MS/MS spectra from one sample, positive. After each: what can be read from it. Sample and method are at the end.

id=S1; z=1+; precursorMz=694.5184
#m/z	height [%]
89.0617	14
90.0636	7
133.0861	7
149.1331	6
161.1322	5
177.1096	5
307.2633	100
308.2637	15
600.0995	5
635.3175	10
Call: Small ions: 161.1322 C12H17+, 149.1331 C11H17+, 133.0861 C6H13O3+. No confident formula. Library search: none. Retention time: 224 s.

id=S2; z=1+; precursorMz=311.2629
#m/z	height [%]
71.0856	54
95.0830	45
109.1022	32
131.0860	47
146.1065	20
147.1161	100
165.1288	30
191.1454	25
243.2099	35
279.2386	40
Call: Small ions: 71.0856 C5H11+. No confident formula. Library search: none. Retention time: 215 s.

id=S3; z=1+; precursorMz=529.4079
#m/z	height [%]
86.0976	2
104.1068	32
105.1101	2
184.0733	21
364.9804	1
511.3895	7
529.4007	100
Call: Small ions: 104.1068 C5H14NO+. Formula candidates: C29H57N2O4S+ (score 0.20, explains 64%). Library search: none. Retention time: 217 s.

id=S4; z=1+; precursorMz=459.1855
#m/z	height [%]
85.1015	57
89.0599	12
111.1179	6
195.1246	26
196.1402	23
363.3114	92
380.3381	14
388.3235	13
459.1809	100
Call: Small ions: 89.0599 C4H9O2+, 85.1015 C6H13+. No confident formula. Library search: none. Retention time: 183 s.

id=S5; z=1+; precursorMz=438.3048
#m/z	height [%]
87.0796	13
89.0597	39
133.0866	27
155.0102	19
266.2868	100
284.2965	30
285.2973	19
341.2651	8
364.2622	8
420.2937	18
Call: Small ions: 133.0866 C6H13O3+, 89.0597 C4H9O2+. No confident formula. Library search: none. Retention time: 231 s.

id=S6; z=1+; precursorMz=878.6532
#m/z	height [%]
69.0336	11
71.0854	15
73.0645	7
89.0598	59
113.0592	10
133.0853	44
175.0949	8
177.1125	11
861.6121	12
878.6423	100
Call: Small ions: 89.0598 C4H9O2+, 71.0854 C5H11+. No confident formula. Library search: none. Retention time: 204 s.

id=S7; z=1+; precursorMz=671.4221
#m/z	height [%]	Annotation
71.0846	51	C5H11+
83.0847	99	C6H11+
89.0604	79
307.1770	23
338.3056	33
371.1960	100
Call: Best ion formula, uncertain: C34H64KO10+. Another ion of the same compound would help confirm this. Retention time: 230 s.

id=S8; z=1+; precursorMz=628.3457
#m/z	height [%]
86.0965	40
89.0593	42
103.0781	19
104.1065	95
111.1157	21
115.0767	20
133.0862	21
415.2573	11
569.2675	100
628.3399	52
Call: Losses from the precursor: C3H9N to 569.2675. Small ions: 133.0862 C6H13O3+, 111.1157 C8H15+, 104.1065 C5H14NO+, 89.0593 C4H9O2+, 86.0965 C5H12N+. No confident formula. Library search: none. Retention time: 227 s.

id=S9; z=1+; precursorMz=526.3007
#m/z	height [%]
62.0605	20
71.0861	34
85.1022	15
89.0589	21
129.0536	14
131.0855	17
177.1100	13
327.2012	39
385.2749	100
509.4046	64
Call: Losses from the precursor: C2H8NO4P to 385.2749. Small ions: 131.0855 C10H11+, 89.0589 C4H9O2+, 71.0861 C5H11+, 62.0605 C2H8NO+. No confident formula. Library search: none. Retention time: 200 s.

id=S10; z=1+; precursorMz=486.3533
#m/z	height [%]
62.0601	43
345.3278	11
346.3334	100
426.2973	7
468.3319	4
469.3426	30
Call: Losses from the precursor: C2H8NO4P to 345.3278. Small ions: 62.0601 C2H8NO+. No confident formula. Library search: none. Retention time: 220 s.

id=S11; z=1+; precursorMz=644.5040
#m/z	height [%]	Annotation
69.0684	10
71.0857	13	C5H11+
87.0435	16	C4H7O2+
89.0600	100	C4H9O2+
98.1028	14
133.0851	26	C6H13O3+
177.1111	18	C8H17O4+
185.0734	10
257.2492	18
513.2760	13
Call: [M+NH4]+ of C32H66O11; a weak lead is CCCCCCCCCCCCOCCOCCOCCOCCOCCOCCOCCOCCOCCOCCO or something close to it. Class: Organooxygen compounds. Retention time: 201 s.
Candidates for C32H66O11 [M+NH4]+, with the chance of each: 59% CCCCCCCCCCCCOCCOCCOCCOCCOCCOCCOCCOCCOCCOCCO; 3% CC(C)CC(C)CC(CC(C)C)OCCOCCOCCOCCOCCOCCOCCOCCOCCOCCO; 38% none of these

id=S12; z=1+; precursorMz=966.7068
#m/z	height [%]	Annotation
71.0858	12	C5H11+
85.1013	6	C6H13+
87.0443	5	C4H7O2+
89.0603	17	C4H9O2+
117.0900	10	C6H13O2+
133.0860	16	C6H13O3+
177.1138	9	C11H15NO+•
221.1389	8	C10H21O5+
949.6637	7	C47H97O18+ (loss of NH3)
966.6935	100	C47H100NO18+ precursor
Call: Composition C47H100NO18+; not identified further. A better scan would help confirm this. Retention time: 194 s.

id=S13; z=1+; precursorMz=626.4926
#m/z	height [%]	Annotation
89.0597	15	C4H9O2+
283.2640	100	C18H35O2+
284.2673	5
563.3348	4
609.4592	25	C32H65O10+ (loss of NH3)
610.2452	4
626.4838	73	C32H68NO10+ precursor
Call: Likely CCCCCCCCCCCCCCCC(=O)OCCOCCOCCOCCOCCOCCOCCOCCO or a close isomer (C32H64O10, [M+NH4]+). Class: Fatty Acyls. Retention time: 244 s.
Candidates for C32H64O10 [M+NH4]+, with the chance of each: 77% CCCCCCCCCCCCCCCC(=O)OCCOCCOCCOCCOCCOCCOCCOCCO; 23% none of these

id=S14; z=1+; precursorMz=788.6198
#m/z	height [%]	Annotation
101.0981	13
115.1118	100	C7H15O+
117.0925	58
173.1537	58	C10H21O2+
217.1786	12	C12H25O3+
251.1860	15	C12H27O5+
296.2077	6	C13H30NO6+
367.2738	9
573.3367	22
788.6082	50	C40H86NO13+ precursor
Call: C40H86NO13+; most likely C40H82O13 as [M+NH4]+. No structure assigned. Class: Organooxygen compounds. Retention time: 206 s.
Candidates for C40H82O13 [M+NH4]+, with the chance of each: 49% CCCCOCC(C)OCC(C)OCC(C)OCC(C)OCC(C)OCC(C)OCC(C)OCC(C)OCC(C)OCC(C)OCC(C)OCC(C)O; 15% CCCCOC(C)COC(C)COC(C)COC(C)COC(C)COC(C)COC(C)COC(C)COC(C)COC(C)COC(C)COC(C)CO; 36% none of these

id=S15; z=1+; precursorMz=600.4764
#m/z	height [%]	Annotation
73.0644	13	C4H9O+
85.1001	7	C6H13+
89.0600	85	C4H9O2+
133.0859	100	C6H13O3+
177.1125	10	C8H17O4+
179.1305	8
221.1371	18	C10H21O5+
258.1967	7
340.2899	7
583.4435	13	C30H63O10+ (loss of NH3)
Call: Likely Polidocanol, CCCCCCCCCCCCOCCOCCOCCOCCOCCOCCOCCOCCOCCO or a close isomer (C30H62O10, [M+NH4]+). Class: Organooxygen compounds. Retention time: 196 s.
Candidates for C30H62O10 [M+NH4]+, with the chance of each: 82% Polidocanol, CCCCCCCCCCCCOCCOCCOCCOCCOCCOCCOCCOCCOCCO; 18% none of these

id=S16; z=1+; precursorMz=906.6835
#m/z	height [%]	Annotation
69.0733	20
116.0782	34
117.0911	97	C6H13O2+
175.1336	49	C9H19O3+
200.1391	16
233.1740	55	C12H25O4+
349.2604	22
415.1538	14
460.1772	13
906.6702	100	C45H96NO16+ precursor
Call: Best ion formula, uncertain: C45H96NO16+. Retention time: 180 s.

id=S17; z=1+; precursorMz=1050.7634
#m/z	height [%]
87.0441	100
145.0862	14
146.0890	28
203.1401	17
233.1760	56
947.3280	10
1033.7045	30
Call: Small ions: 145.0862 C7H13O3+, 87.0441 C4H7O2+. No confident formula. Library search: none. Retention time: 192 s.

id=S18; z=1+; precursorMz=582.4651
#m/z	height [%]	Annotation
89.0586	6	C4H9O2+
133.0864	16	C6H13O3+
283.2641	100	C18H35O2+
297.1653	5
524.3708	6
565.4324	36	C30H61O9+ (loss of NH3)
582.4582	20	C30H64NO9+ precursor
Call: Likely CCCCCCCCCCCCCCCC(=O)OCCOCCOCCOCCOCCOCCOCCO or a close isomer (C30H60O9, [M+NH4]+). Class: Fatty Acyls. Retention time: 246 s.
Candidates for C30H60O9 [M+NH4]+, with the chance of each: 72% CCCCCCCCCCCCCCCC(=O)OCCOCCOCCOCCOCCOCCOCCO; 28% none of these

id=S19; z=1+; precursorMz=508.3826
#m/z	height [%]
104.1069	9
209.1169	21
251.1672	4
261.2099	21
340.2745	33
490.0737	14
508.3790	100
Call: Formula candidates: C33H50NO3+ (score 0.55, explains 84%). If right, neutral C33H49NO3, [M+H]+. Assuming C33H50NO3+: assigned ions: 209.1169 C12H17O3+, 104.1069 C5H14NO+. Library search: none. Retention time: 235 s.

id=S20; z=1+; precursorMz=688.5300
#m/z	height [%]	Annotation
73.0649	12	C4H9O+
85.1012	25	C6H13+
89.0602	100	C4H9O2+
117.0898	12
133.0855	45	C6H13O3+
159.1038	14	C11H13N+•
244.9502	15
301.2746	21	C18H37O3+
627.4544	15
671.4965	12	C34H71O12+ (loss of NH3)
Call: [M+NH4]+ of C34H70O12; a weak lead is CCCCCCCCCCCCOCCOCCOCCOCCOCCOCCOCCOCCOCCOCCOCCO or something close to it. A better scan would help confirm this. Retention time: 193 s.
Candidates for C34H70O12 [M+NH4]+, with the chance of each: 50% CCCCCCCCCCCCOCCOCCOCCOCCOCCOCCOCCOCCOCCOCCOCCO; 50% none of these

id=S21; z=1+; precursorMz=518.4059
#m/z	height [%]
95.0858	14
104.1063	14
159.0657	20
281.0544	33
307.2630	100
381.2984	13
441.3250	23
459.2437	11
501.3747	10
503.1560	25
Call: Small ions: 104.1063 C5H14NO+, 95.0858 C7H11+. No confident formula. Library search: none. Retention time: 235 s.

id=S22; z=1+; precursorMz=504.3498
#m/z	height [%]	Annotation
71.0728	14
85.1002	22	C6H13+
86.0962	32	C5H12N+
96.9216	34
104.1079	100	C5H14NO+
308.2650	35
400.9904	11
Call: Best ion formula, uncertain: C26H51NO6P+. Class: Glycerophospholipids. Retention time: 230 s.

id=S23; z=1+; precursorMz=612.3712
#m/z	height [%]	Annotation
86.0975	28
104.1067	43	C5H14NO+
146.9830	14	C4H4O4P+
408.3167	9
429.2984	11
531.3186	10
553.2894	100	C27H47NaO8P+ (loss of C3H9N)
554.2908	20
612.3635	38	C30H56NNaO8P+ precursor
Call: Likely the lipid PC 22:2 (C30H56NO8P, [M+Na]+). Retention time: 224 s.

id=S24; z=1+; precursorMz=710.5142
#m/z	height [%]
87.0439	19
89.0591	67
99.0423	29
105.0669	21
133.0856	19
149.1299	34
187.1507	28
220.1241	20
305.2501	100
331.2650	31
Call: Small ions: 89.0591 C4H9O2+, 87.0439 C4H7O2+. No confident formula. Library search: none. Retention time: 181 s.

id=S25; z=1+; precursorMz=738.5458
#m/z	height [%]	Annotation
69.0683	9
87.0435	10	C4H7O2+
133.0853	10	C6H13O3+
270.1674	8
307.2618	81	C20H35O2+
308.2699	7
333.2765	7	C22H37O2+
439.3482	8
721.5079	11	C38H73O12+ (loss of NH3)
738.5365	100	C38H76NO12+ precursor
Call: [M+NH4]+ of C38H72O12; a weak lead is CCCCCC=CCC=CCCCCCCCC(=O)OCCOCCOCCOCCOCCOCCOCCOCCOCCOCCO or something close to it. A better scan would help confirm this. Retention time: 222 s.
Candidates for C38H72O12 [M+NH4]+, with the chance of each: 67% CCCCCC=CCC=CCCCCCCCC(=O)OCCOCCOCCOCCOCCOCCOCCOCCOCCOCCO; 33% none of these

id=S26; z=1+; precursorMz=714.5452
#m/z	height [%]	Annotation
89.0600	20	C4H9O2+
109.1009	5	C8H13+
133.0857	21	C6H13O3+
283.2641	100	C18H35O2+
284.2691	5
327.2849	5
Call: Likely CCCCCCCCCCCCCCCC(=O)OCCOCCOCCOCCOCCOCCOCCOCCOCCOCCO or a close isomer (C36H72O12, [M+NH4]+). Class: Fatty Acyls. Retention time: 239 s.
Candidates for C36H72O12 [M+NH4]+, with the chance of each: 72% CCCCCCCCCCCCCCCC(=O)OCCOCCOCCOCCOCCOCCOCCOCCOCCOCCO; 28% none of these

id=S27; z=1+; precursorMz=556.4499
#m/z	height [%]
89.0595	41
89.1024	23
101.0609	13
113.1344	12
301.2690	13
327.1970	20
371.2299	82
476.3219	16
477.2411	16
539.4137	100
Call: Composition C28H62NO9+; not identified further. A better scan would help confirm this. Retention time: 198 s.

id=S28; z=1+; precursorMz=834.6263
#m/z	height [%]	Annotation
73.0666	9
85.1006	11	C6H13+
87.0447	15	C4H7O2+
89.0592	100	C4H9O2+
113.0588	12	C6H9O2+
133.0879	55
315.2861	10
443.3324	17	C32H43O+
485.2913	10
817.5823	12	C41H85O15+ (loss of NH3)
Call: Best ion formula, uncertain: C41H88NO15+. Class: Organooxygen compounds. Retention time: 210 s.

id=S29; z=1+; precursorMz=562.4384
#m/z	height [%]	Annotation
79.0544	12	C6H7+
81.0696	14	C6H9+
86.0991	9
159.1184	6
163.1120	4	C11H15O+
163.1469	6	C12H19+
307.2637	100	C20H35O2+
308.2667	9
Call: [M+NH4]+ of C30H56O8; a weak lead is CCCCCC=CCC=CCCCCCCCC(=O)OCCOCCOCCOCCOCCOCCO or something close to it. Class: Fatty Acyls. Retention time: 232 s.
Candidates for C30H56O8 [M+NH4]+, with the chance of each: 60% CCCCCC=CCC=CCCCCCCCC(=O)OCCOCCOCCOCCOCCOCCO; 40% none of these

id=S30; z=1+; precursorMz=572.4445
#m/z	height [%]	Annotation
89.0605	45	C4H9O2+
133.0864	62	C6H13O3+
177.1135	18	C11H15NO+•
221.1376	37	C10H21O5+
265.1651	31	C12H25O6+
415.2529	20	C18H39O10+ (loss of C10H23N)
416.2573	16
555.4111	88	C28H59O10+ (loss of NH3)
556.4115	15
572.4361	100	C28H62NO10+ precursor
Call: Composition C28H62NO10+; not identified further. Class: Organooxygen compounds. A better scan would help confirm this. Retention time: 185 s.

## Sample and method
Acquired on: 6560 Q-TOF LC/MS
Study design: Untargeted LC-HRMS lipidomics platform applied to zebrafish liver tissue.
Sample metadata: run type: pooled QC
Data set: Lipidomics of zebrafish liver tissues
Keywords: lipidomics
